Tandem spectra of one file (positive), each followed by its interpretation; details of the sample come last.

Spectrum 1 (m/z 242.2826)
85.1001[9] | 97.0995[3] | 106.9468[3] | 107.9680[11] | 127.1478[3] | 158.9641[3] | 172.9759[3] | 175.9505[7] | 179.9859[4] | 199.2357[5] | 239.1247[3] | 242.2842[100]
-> Best ion formula, uncertain: C16H36N+. This scan alone may not settle the call. RT = 10.3 min

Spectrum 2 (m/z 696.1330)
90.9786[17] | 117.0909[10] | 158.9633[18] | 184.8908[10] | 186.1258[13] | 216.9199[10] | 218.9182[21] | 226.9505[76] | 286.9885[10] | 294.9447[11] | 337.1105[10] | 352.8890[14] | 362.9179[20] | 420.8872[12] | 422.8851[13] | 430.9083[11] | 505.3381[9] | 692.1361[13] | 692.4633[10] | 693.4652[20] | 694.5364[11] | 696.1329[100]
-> Reads as inorganic or metal-containing ion. Confidence 0.65. RT = 10.4 min

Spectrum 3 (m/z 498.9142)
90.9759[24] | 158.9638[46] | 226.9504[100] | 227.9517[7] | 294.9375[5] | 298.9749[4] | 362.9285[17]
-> Reads as inorganic or metal-containing ion. Confidence 0.80. RT = 10.4 min

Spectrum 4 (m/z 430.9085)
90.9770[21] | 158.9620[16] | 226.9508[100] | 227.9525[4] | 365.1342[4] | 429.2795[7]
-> Reads as inorganic or metal-containing ion. Confidence 0.80. RT = 10.4 min

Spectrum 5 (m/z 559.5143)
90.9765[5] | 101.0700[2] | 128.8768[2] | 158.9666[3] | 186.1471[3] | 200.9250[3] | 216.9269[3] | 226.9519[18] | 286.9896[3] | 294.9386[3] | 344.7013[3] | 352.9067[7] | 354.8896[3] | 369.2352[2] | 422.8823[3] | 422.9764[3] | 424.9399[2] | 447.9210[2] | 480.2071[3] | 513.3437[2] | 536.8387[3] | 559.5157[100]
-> Reads as inorganic or metal-containing ion. Confidence 0.65. RT = 10.4 min

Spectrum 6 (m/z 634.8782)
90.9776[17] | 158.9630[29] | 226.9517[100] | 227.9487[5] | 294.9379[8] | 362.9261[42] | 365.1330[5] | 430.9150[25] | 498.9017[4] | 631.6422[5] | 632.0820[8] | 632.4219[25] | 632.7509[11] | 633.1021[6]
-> Reads as inorganic or metal-containing ion. Confidence 0.80. RT = 10.4 min

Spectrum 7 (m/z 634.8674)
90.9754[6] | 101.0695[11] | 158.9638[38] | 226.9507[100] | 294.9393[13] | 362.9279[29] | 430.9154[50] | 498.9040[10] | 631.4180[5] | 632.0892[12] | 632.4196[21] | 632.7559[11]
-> Reads as inorganic or metal-containing ion. Confidence 0.80. RT = 10.4 min

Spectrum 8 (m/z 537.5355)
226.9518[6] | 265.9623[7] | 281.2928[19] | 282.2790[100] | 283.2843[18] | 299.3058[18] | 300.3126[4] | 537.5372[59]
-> Tentatively N-[2-(hexadecanoylamino)ethyl]hexadecanamide, CCCCCCCCCCCCCCCC(=O)NCCNC(=O)CCCCCCCCCCCCCCC or a related isomer (C34H68N2O2, [M+H]+). This scan alone may not settle the call. Confidence 0.70. RT = 10.4 min.
Possible structures for C34H68N2O2 [M+H]+ (probability): 70% N-[2-(hexadecanoylamino)ethyl]hexadecanamide, CCCCCCCCCCCCCCCC(=O)NCCNC(=O)CCCCCCCCCCCCCCC; 30% not listed
Annotated peaks: 537.5372 precursor; 299.3058 C18H39N2O+; 282.2790 C18H36NO+; 281.2928 C18H37N2+

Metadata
Organism or sample type: Homo sapiens
Instrument: maXis
Run details: material: feces
Study: Danone fermentation study
Keywords: fecal, fermentation, fermented foods
